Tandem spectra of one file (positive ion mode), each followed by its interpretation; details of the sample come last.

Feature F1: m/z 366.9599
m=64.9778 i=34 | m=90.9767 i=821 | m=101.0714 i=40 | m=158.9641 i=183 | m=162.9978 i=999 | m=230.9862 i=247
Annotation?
Likely inorganic or metal-containing ion. (p = 0.80). Eluted at 8.0 min.

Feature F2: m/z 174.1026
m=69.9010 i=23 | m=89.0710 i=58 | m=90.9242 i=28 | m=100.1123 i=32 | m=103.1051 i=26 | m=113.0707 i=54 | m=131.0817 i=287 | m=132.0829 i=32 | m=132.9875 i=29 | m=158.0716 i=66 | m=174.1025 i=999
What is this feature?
Tentative composition C10H12N3+. This scan alone may not settle the call. Eluted at 8.0 min.

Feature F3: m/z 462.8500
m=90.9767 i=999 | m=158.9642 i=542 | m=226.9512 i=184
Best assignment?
Reads as salt cluster ion (C4H8O10Cl2Na6K+). (p = 0.87). Eluted at 8.0 min.

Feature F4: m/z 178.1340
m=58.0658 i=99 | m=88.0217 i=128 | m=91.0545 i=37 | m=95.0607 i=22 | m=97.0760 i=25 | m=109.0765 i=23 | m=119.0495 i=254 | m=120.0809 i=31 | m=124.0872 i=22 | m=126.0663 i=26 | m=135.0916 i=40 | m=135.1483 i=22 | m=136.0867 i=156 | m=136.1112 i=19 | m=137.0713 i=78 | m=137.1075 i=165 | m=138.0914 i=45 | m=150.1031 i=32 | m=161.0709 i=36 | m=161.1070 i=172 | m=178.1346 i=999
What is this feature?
Tentative composition C10H16N3+. This spectrum alone may not be enough to confirm it. (p = 0.71). Eluted at 8.0 min.
Peaks:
- 58.0658 = C3H8N+
- 91.0545 = C7H7+
- 95.0607 = C5H7N2+
- 97.0760 = C5H9N2+
- 109.0765 = C6H9N2+
- 120.0809 = C8H10N+
- 124.0872 = C6H10N3+
- 135.0916 = C8H11N2+
- 136.0867 = C7H10N3+
- 136.1112 = C9H14N+
- 137.1075 = C8H13N2+
- 150.1031 = C8H12N3+
- 161.1070 = C10H13N2+
- 178.1346 = C10H16N3+ (precursor)

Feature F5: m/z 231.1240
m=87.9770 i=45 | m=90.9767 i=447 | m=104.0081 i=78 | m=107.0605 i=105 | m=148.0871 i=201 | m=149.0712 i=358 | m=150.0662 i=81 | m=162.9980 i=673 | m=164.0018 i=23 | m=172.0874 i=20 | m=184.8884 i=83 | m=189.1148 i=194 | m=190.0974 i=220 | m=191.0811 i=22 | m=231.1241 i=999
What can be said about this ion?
Ion formula C12H15N4O+; adduct and structure open. This scan alone may not settle the call. Eluted at 8.0 min.

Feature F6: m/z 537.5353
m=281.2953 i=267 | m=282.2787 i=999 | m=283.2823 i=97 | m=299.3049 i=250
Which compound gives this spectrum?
[M+H]+ of C34H68N2O2; a weak lead is N-[2-(hexadecanoylamino)ethyl]hexadecanamide, CCCCCCCCCCCCCCCC(=O)NCCNC(=O)CCCCCCCCCCCCCCC or something close to it. (p = 0.68). Eluted at 8.1 min.
Structure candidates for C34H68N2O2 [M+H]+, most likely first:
- N-[2-(hexadecanoylamino)ethyl]hexadecanamide, CCCCCCCCCCCCCCCC(=O)NCCNC(=O)CCCCCCCCCCCCCCC: 68%
- other: 32%
Peaks:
- 281.2953 = C18H37N2+
- 282.2787 = C18H36NO+
- 299.3049 = C18H39N2O+

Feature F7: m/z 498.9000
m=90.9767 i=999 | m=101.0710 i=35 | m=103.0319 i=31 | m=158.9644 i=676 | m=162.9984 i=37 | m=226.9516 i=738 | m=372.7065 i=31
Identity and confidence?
Reads as salt cluster ion (C7H3O10F6Na6+). (p = 0.96). Eluted at 8.1 min.

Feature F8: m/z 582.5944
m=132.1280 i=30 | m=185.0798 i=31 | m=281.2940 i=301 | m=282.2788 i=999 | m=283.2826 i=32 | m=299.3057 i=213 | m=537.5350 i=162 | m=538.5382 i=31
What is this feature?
[M+NH4]+ of C36H72N2O2; a weak lead is N-[2-(hexadecanoylamino)ethyl]octadecanamide, CCCCCCCCCCCCCCCCCC(=O)NCCNC(=O)CCCCCCCCCCCCCCC or something close to it. (p = 0.51). Eluted at 8.1 min.
Structure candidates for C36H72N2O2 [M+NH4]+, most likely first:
- N-[2-(hexadecanoylamino)ethyl]octadecanamide, CCCCCCCCCCCCCCCCCC(=O)NCCNC(=O)CCCCCCCCCCCCCCC: 41%
- other: 59%
Peaks:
- 281.2940 = C18H37N2+
- 282.2788 = C18H36NO+
- 299.3057 = C18H39N2O+
- 537.5350 = C34H69N2O2+

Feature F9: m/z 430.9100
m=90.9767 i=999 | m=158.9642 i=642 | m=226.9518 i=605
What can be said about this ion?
Likely inorganic or metal-containing ion. (p = 0.80). Eluted at 8.1 min.

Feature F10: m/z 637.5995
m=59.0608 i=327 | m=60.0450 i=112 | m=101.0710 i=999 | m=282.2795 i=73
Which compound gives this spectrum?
Formula candidates: C43H77N2O+, score 0.29. By mass alone: 101.0710 C4H9N2O+, 60.0450 C2H6NO+, 59.0608 C2H7N2+. Eluted at 8.1 min.

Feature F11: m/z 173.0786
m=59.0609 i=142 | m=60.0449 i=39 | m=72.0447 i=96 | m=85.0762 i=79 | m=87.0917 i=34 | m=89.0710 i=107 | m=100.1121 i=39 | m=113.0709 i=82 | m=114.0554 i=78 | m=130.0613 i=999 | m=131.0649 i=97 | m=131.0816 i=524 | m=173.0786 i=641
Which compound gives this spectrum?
By mass alone: 114.0554 C5H8NO2+, 113.0709 C5H9N2O+. Eluted at 8.1 min.

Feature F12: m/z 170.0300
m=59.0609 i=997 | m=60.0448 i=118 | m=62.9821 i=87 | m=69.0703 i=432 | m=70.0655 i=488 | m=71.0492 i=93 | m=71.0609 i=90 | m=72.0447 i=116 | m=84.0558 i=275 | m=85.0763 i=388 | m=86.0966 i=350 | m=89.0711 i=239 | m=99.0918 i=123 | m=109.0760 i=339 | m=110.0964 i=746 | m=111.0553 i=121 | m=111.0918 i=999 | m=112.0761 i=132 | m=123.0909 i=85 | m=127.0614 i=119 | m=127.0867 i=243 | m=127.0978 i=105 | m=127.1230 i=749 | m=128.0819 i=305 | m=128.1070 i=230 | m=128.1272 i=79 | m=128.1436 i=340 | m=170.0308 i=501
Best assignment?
No annotation. Eluted at 8.2 min.

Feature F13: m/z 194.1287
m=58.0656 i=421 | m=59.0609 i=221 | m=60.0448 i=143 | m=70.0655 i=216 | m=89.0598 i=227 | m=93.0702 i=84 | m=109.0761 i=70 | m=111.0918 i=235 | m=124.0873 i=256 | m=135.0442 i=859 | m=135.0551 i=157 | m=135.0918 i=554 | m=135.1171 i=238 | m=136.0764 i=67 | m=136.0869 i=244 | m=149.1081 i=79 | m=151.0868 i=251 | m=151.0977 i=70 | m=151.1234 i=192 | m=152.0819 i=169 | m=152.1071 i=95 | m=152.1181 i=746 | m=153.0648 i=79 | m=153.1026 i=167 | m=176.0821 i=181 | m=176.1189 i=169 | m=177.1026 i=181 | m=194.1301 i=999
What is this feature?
Ion C10H16N3O+, likely [M+H]+ of C10H15N3O; structure open. (p = 0.84). Eluted at 8.2 min.
Peaks:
- 58.0656 = C3H8N+
- 59.0609 = C2H7N2+
- 60.0448 = C2H6NO+
- 70.0655 = C4H8N+
- 93.0702 = C7H9+
- 109.0761 = C6H9N2+
- 111.0918 = C6H11N2+
- 124.0873 = C6H10N3+
- 135.0551 = C7H7N2O+
- 135.0918 = C8H11N2+
- 136.0764 = C8H10NO+
- 136.0869 = C7H10N3+
- 149.1081 = C9H13N2+
- 151.0868 = C8H11N2O+
- 151.1234 = C9H15N2+
- 152.0819 = C7H10N3O+
- 152.1071 = C9H14NO+
- 152.1181 = C8H14N3+
- 153.1026 = C8H13N2O+
- 176.1189 = C10H14N3+
- 177.1026 = C10H13N2O+
- 194.1301 = C10H16N3O+ (precursor)

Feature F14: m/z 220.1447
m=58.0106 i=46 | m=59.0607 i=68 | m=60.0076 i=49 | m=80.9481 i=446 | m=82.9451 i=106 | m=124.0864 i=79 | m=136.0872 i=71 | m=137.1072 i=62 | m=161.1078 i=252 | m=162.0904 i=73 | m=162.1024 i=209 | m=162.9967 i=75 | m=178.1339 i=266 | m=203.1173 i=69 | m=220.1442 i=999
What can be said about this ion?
Tentative composition C12H18N3O+. This ion alone may not settle the call. (p = 0.83). Eluted at 8.2 min.
Peaks:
- 59.0607 = C2H7N2+
- 124.0864 = C6H10N3+
- 136.0872 = C7H10N3+
- 137.1072 = C8H13N2+
- 161.1078 = C10H13N2+
- 162.0904 = C10H12NO+
- 162.1024 = C9H12N3+
- 178.1339 = C10H16N3+
- 203.1173 = C12H15N2O+
- 220.1442 = C12H18N3O+ (precursor)

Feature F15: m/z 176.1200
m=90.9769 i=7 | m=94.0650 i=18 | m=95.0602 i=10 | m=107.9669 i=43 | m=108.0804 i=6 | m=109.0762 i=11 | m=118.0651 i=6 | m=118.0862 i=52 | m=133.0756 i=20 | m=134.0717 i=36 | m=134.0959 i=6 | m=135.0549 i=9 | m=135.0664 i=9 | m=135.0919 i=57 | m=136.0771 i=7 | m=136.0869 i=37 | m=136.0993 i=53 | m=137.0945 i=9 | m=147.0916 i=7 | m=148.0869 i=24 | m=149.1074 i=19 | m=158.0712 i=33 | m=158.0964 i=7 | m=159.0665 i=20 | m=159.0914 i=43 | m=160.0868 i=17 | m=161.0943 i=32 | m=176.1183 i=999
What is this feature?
Tentative composition C10H14N3+. (p = 0.85). Eluted at 8.2 min.
Peaks:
- 94.0650 = C6H8N+
- 95.0602 = C5H7N2+
- 108.0804 = C7H10N+
- 109.0762 = C6H9N2+
- 118.0651 = C8H8N+
- 133.0756 = C8H9N2+
- 134.0717 = C7H8N3+
- 134.0959 = C9H12N+
- 135.0919 = C8H11N2+
- 136.0869 = C7H10N3+
- 136.0993 = C8H12N2+•
- 137.0945 = C7H11N3+•
- 147.0916 = C9H11N2+
- 148.0869 = C8H10N3+
- 149.1074 = C9H13N2+
- 159.0914 = C10H11N2+
- 160.0868 = C9H10N3+
- 161.0943 = C9H11N3+•
- 176.1183 = C10H14N3+ (precursor)

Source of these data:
Source given for the study: environmental samples
Mass spectrometer: Q Exactive
Preparation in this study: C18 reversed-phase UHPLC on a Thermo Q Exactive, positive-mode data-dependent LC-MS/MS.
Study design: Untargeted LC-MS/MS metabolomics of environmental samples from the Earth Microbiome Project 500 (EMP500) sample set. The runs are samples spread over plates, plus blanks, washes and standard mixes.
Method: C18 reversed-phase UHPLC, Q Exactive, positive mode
Dataset: EMP 500 Metabolomics
